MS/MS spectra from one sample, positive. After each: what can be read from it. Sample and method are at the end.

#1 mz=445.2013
159.106   11; 177.060   11; 193.092   10; 200.127   11; 233.079   100 "C13H13O4+"; 234.077   23; 235.091   14; 247.138   27; 265.146   67 "C15H21O4+ (C6H12O6 lost)"; 283.148   19
Call: Ion C21H33O10+, likely [M+H]+ of C21H32O10; structure open. This scan alone may not settle the call. Estimated probability 0.74. RT 2.5 min.
Candidates for C21H32O10 [M+H]+, with the chance of each: dihydrophaseic acid 4-O-glucoside, CC(C=CC1(O)C2(C)COC1(C)CC(OC1OC(CO)C(O)C(O)C1O)C2)=CC(=O)O, p=0.15; not listed, p=0.85

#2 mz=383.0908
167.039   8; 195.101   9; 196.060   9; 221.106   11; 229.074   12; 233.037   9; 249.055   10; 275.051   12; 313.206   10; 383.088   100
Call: Ranked ion formulas (unconfirmed): C16H19N2O7S+ (score 0.10, explains 64%). RT 1.7 min.

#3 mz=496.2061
115.038   11 "C5H7O3+"; 185.081   100 "C9H13O4+"; 197.077   18; 209.083   23; 227.088   21; 281.102   22; 299.114   12 "C14H19O7+ (C6H15NO6 lost)"; 317.123   42 "C14H21O8+ (C6H13NO5 lost)"; 337.105   15; 347.128   14
Call: The ion is C20H34NO13+. This scan alone may not settle the call. Estimated probability 0.96. RT 2.3 min.

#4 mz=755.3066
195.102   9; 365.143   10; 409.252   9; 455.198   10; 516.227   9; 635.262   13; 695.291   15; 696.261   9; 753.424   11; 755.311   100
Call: Precursor loses C2H4O2 to 695.291. RT 5.0 min.

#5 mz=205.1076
95.087   10 "C7H11+ (C2H6O5 lost)"; 102.056   7; 123.084   12; 140.144   8; 151.074   19 "C9H11O2+ (3 H2O lost)"; 169.089   23; 170.071   6; 172.080   8; 187.095   100 "C9H15O4+ (H2O lost)"; 188.106   7
Call: Ion formula probably C9H17O5+. This ion alone may not settle the call. Estimated probability 0.78. RT 2.3 min.

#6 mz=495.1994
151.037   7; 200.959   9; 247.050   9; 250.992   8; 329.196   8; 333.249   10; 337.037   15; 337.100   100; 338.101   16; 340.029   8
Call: Unknown. RT 1.7 min.

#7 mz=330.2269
102.048   19; 109.103   19; 130.044   42; 148.052   57; 148.059   60 "C5H10NO4+ (C12H22O lost)"; 149.059   100 "C9H9O2+ (C8H23NO3 lost)"; 293.185   23; 293.217   30; 295.230   24; 330.226   68 "C17H32NO5+ (precursor)"
Call: Tentatively glutamate dodecanoic acid, CCCCCCCCCCCC(=O)NC(CCC(=O)O)C(=O)O or a related isomer (C17H31NO5, [M+H]+). Class: Carboxylic acids and derivatives. This scan alone may not settle the call. Estimated probability 0.70. RT 5.2 min.
Candidates for C17H31NO5 [M+H]+, with the chance of each: glutamate dodecanoic acid, CCCCCCCCCCCC(=O)NC(CCC(=O)O)C(=O)O, p=0.18; not listed, p=0.82

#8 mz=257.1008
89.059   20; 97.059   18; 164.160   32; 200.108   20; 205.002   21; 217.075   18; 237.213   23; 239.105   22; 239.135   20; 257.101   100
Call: Small ions: 89.059 C4H9O2+. Often a marker: 89.059 (polyethylene glycol unit); isomers are possible. RT 2.2 min.

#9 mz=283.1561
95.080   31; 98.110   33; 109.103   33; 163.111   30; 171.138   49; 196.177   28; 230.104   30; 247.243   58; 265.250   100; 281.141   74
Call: Not annotated. RT 2.2 min.

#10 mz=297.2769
81.066   14; 109.102   17 "C8H13+ (C11H24O2 lost)"; 199.175   13; 239.239   37 "C16H31O+ (C3H6O lost)"; 247.234   16; 257.248   100 "C16H33O2+ (C3H4 lost)"; 265.251   29 "C18H33O+ (CH4O lost)"; 275.256   38; 279.232   35; 297.277   34 "C19H37O2+ (precursor)"
Call: Ion formula probably C19H37O2+. Estimated probability 0.58. RT 7.7 min.

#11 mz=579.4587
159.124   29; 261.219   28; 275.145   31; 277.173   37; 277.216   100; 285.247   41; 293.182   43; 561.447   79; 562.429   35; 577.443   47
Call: Precursor loses H2O to 561.447. RT 9.0 min.

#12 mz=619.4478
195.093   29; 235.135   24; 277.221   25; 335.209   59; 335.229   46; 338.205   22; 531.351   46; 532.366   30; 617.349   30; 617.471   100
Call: Unassigned. RT 8.8 min.

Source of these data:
Sample origin: Homo sapiens
MS platform: maXis
Study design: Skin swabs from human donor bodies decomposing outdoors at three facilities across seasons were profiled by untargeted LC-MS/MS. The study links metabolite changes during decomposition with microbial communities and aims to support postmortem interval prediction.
Treatment: decomposition of donor body outdoors
Material: skin swab
Clinical group: deceased
Method: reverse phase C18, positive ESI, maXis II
Extract: 80% methanol
Dataset: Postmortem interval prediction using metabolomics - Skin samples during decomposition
